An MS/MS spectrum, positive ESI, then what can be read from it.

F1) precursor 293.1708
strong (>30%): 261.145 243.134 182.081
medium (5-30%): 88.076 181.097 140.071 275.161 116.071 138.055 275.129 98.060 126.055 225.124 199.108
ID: Losses from the precursor: H2O to 275.161, CH4O to 261.145. Candidate ion formulas, none certain: C12H25N2O6+, score 0.89. If right, neutral C12H24N2O6, [M+H]+. If C12H25N2O6+: assigned ions: 275.161 C12H23N2O5+, 261.145 C11H21N2O5+, 243.134 C11H19N2O4+, 225.124 C11H17N2O3+, 199.108 C9H15N2O3+, 182.081 C9H12NO3+, 181.097 C9H13N2O2+, 140.071 C7H10NO2+, 138.055 C7H8NO2+, 126.055 C6H8NO2+, 116.071 C5H10NO2+, 98.060 C5H8NO+, 88.076 C4H10NO+. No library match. Elutes at 0.7 min.

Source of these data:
Source given for the study: environmental samples
Instrument: Q Exactive
Extract: solid phase extraction (PPL), methanol
Method: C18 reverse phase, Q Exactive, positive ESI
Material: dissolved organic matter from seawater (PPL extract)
Dataset: Lab ETNP 2017 and 2018
